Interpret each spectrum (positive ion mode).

{"title": 1, "prec_mz": 390.2867, "mz_values": [76.0404, 93.0725, 95.0871, 109.0708, 123.1189, 125.1033, 135.1183, 137.1349, 149.0972, 149.1366, 153.0958, 161.1353, 169.1232, 171.1145, 183.1329, 201.1649, 242.1399, 243.2164, 260.1530, 261.1555, 261.2229, 277.2213, 279.2332, 282.2061, 297.2444, 308.2229, 335.2289, 336.2552, 337.2548, 352.2496, 354.2654, 354.3145, 355.2715, 372.2778, 373.2805, 390.2863], "intensity_values": [51, 76, 106, 60, 73, 102, 79, 53, 63, 126, 50, 59, 52, 50, 57, 57, 55, 90, 78, 56, 57, 91, 332, 55, 54, 54, 68, 298, 56, 108, 999, 72, 190, 171, 75, 88], "ann": ["C2H6NO2+", "", "C7H11+", "", "C9H15+", "", "C10H15+", "C10H17+", "C10H13O+", "", "", "C12H17+", "C10H17O2+", "", "", "C15H21+", "", "", "C12H22NO5+", "", "C18H29O+", "C18H29O2+", "C18H31O2+", "", "C18H33O3+ (loss of C2H7NO3)", "C18H30NO3+ (loss of C2H10O3)", "", "C20H34NO3+ (loss of 3 H2O)", "", "", "C20H36NO4+ (loss of 2 H2O)", "", "", "C20H38NO5+ (loss of H2O)", "", "C20H40NO6+ (precursor)"]}
Assignment: Best ion formula, uncertain: C20H40NO6+. Estimated probability 0.81. tR 3.8 min.
Structure candidates for C20H39NO6 [M+H]+, most likely first: sphingofungin B, CCCCCCC(O)CCCCCCC=CC(O)C(O)C(O)C(N)C(=O)O: 17%; not listed: 83%

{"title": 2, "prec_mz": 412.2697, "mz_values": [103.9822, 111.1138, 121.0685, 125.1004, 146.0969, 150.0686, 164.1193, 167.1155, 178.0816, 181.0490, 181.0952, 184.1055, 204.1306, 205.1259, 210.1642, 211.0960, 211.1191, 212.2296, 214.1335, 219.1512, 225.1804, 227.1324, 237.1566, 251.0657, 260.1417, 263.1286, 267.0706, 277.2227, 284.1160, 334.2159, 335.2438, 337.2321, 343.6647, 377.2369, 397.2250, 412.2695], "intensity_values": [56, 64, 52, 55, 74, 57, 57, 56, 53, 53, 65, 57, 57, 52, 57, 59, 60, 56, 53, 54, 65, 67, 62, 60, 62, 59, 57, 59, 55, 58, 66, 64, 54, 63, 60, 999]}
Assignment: Best ion formula, uncertain: C20H39NNaO6+. Another ion of the same compound would help confirm this. tR 3.9 min.

{"title": 3, "prec_mz": 360.2764, "mz_values": [97.0650, 98.0275, 105.0362, 109.1023, 119.0928, 123.0880, 135.1243, 147.1181, 150.1392, 153.0566, 160.1204, 163.0780, 163.1081, 164.0811, 207.1693, 233.1958, 242.1910, 249.2253, 250.1939, 255.1832, 266.2169, 278.1765, 309.2271, 320.2078, 324.2568, 325.1066, 325.1942, 325.2599, 326.2303, 327.2262, 340.2548, 341.2006, 341.2411, 342.2660, 344.2300, 358.2635], "intensity_values": [53, 62, 221, 99, 50, 80, 63, 47, 60, 54, 49, 999, 88, 201, 54, 48, 54, 178, 49, 51, 54, 64, 55, 62, 228, 50, 56, 81, 77, 56, 49, 50, 50, 131, 89, 111], "ann": ["C6H9O+", "", "", "C8H13+", "", "", "", "C11H15+", "", "C8H9O3+", "", "C10H11O2+", "", "", "", "", "C17H24N+", "C17H29O+", "", "", "", "", "", "", "C19H34NO3+ (loss of 2 H2O)", "", "", "", "", "", "", "", "", "C19H36NO4+ (loss of H2O)", "", ""]}
Assignment: Best ion formula, uncertain: C19H38NO5+. Estimated probability 0.59. tR 4.2 min.

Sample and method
Organism: Homo sapiens
Acquired on: maXis
Study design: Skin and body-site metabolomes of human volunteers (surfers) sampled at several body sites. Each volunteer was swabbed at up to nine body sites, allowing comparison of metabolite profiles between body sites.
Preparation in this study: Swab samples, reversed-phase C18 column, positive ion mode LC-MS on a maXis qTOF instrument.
Sample metadata: material: swab, ear; method: C18 column, positive mode, maXis
Title: Surferbiome Morocco
